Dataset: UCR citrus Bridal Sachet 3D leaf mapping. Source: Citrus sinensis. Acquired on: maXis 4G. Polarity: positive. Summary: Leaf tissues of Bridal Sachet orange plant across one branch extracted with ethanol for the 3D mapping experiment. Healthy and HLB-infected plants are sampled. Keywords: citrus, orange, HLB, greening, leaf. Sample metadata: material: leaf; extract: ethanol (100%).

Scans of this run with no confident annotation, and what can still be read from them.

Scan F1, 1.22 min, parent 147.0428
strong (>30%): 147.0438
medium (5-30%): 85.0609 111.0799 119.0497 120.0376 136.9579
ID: Composition C9H7O2+; not identified further. A better scan would help confirm this.

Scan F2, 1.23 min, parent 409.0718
strong (>30%): 177.0534 [C10H9O3+ feruloyl acylium] 199.0340 [C10H8NaO3+] 409.0735 [C16H18NaO11+ (precursor)]
medium (5-30%): 95.0851 [C7H11+] 105.0323 [C7H5O+] 123.0838 136.0597 137.0541 139.0710 [C6H12NaO2+] 148.0307 178.0566 179.1007 188.0672 215.0304 [C10H8NaO4+ loss of C6H10O7] 221.0566 [C13H10NaO2+ loss of C3H8O9] 233.0238 250.1265 255.9921 271.1400 279.0322 343.0179 407.1901
ID: Likely O-Feruloylgalactaric acid, COc1cc(C=CC(=O)OC(C(=O)O)C(O)C(O)C(O)C(=O)O)ccc1O (C16H18O11, [M+Na]+). A better scan would help confirm this. Estimated probability 0.79.
Possible structures for C16H18O11 [M+Na]+ (probability): O-Feruloylgalactaric acid, COc1cc(C=CC(=O)OC(C(=O)O)C(O)C(O)C(O)C(=O)O)ccc1O: 79%; something else: 21%

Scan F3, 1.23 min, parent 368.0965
strong (>30%): 177.0568 206.0439 [C10H8NO4+ loss of C6H10O5]
medium (5-30%): 84.0430 [C4H6NO+] 105.0175 [C3H5O4+] 105.0358 127.0378 [C6H7O3+] 132.0467 145.0477 [C6H9O4+] 146.0391 147.0876 153.0557 153.0938 159.0253 168.1076 178.0486 [C9H8NO3+ loss of C7H10O6] 188.0326 [C10H6NO3+ loss of C6H12O6] 218.9580 249.1217 316.0057 348.9890 353.0948 368.0980 [C16H18NO9+ (precursor)]
ID: C16H18NO9+; most likely C16H17NO9 as [M+H]+. No structure assigned. A better scan would help confirm this. Estimated probability 0.92.
Possible structures for C16H17NO9 [M+H]+ (probability): Xanthurenate-8-O-glucoside, O=C(O)c1cc(O)c2cccc(OC3OC(CO)C(O)C(O)C3O)c2n1: 13%; something else: 87%

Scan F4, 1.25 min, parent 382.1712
strong (>30%): 177.0559 220.1164 [C9H18NO5+ loss of C6H10O5]
medium (5-30%): 76.0395 [C2H6NO2+] 85.0285 [C4H5O2+] 116.0378 127.0374 [C6H7O3+] 139.1081 145.0487 [C6H9O4+] 154.0920 166.0159 167.0611 173.0208 185.1222 187.1304 [C10H19O3+ loss of C5H9NO7] 213.0332 243.0502 245.0981 246.1102 [C14H16NO3+ loss of CH12O7] 285.0894 347.0970 380.1599 382.1685 [C15H28NO10+ (precursor)]
ID: [M+H]+ of C15H27NO10; a weak lead is CC(C)(COC1OC(CO)C(O)C(O)C1O)C(O)C(=O)NCCC(=O)O or something close to it. A better scan would help confirm this. Estimated probability 0.52.
Possible structures for C15H27NO10 [M+H]+ (probability): CC(C)(COC1OC(CO)C(O)C(O)C1O)C(O)C(=O)NCCC(=O)O: 21%; something else: 79%

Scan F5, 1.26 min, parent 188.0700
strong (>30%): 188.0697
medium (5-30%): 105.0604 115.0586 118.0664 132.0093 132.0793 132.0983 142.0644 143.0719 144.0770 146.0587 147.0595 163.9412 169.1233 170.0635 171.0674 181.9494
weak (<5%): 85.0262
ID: Composition C11H10NO2+; not identified further.

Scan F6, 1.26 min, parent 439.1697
strong (>30%): 437.1595 439.1702 [C20H27N2O9+ (precursor)]
medium (5-30%): 116.0799 148.0739 [C9H10NO+] 160.0737 [C10H10NO+] 186.0934 190.0840 [C11H12NO2+] 191.1185 [C11H15N2O+] 233.0576 [C16H9O2+] 275.1076 379.1549 395.1807 [C19H27N2O7+ loss of CO2]
weak (<5%): 87.0063 [C3H3O3+] 99.0702 132.0847 167.0696 [C9H11O3+] 202.0872 [C12H12NO2+] 239.0287 [C9H7N2O6+] 330.1940 362.1041 364.1388 [C18H22NO7+ loss of C2H5NO2] 413.0204
ID: C20H27N2O9+; most likely C20H26N2O9 as [M+H]+. No structure assigned. A better scan would help confirm this. Estimated probability 0.93.
Possible structures for C20H26N2O9 [M+H]+ (probability): CNCCc1c[nH]c2ccc(OC3OC(COC(=O)CC(=O)O)C(O)C(O)C3O)cc12 (in silico): 16%; something else: 84%

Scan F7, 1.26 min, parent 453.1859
strong (>30%): 453.1895 [C21H29N2O9+ (precursor)]
medium (5-30%): 85.0331 150.0923 [C9H12NO+] 154.0438 160.0760 [C10H10NO+] 177.0528 [C10H9O3+] 202.0864 [C12H12NO2+] 253.0294 [C6H9N2O9+] 322.6839
weak (<5%): 132.0779 146.0578 182.9732 194.0149 196.0462 [C5H10NO7+] 226.1711 236.0656 288.1487 314.7709 409.1834 419.1538 451.1821 451.4496
ID: C21H29N2O9+; most likely C21H28N2O9 as [M+H]+. No structure assigned. A better scan would help confirm this. Estimated probability 0.90.
Possible structures for C21H28N2O9 [M+H]+ (probability): CN(C)CCc1c[nH]c2ccc(OC3OC(COC(=O)CC(=O)O)C(O)C(O)C3O)cc12 (in silico): 10%; CN(C)CCc1c[nH]c2cccc(OC3OC(COC(=O)CC(=O)O)C(O)C(O)C3O)c12 (in silico): 5%; something else: 85%

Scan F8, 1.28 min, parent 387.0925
strong (>30%): 177.0538 [C10H9O3+]
medium (5-30%): 145.0270 [C9H5O2+] 178.0567
weak (<5%): 149.0571
ID: C16H19O11+; most likely C16H18O11 as [M+H]+. No structure assigned. A better scan would help confirm this. Estimated probability 0.92.
Possible structures for C16H18O11 [M+H]+ (probability): O-Feruloylgalactaric acid, COc1cc(C=CC(=O)OC(C(=O)O)C(O)C(O)C(O)C(=O)O)ccc1O: 26%; something else: 74%
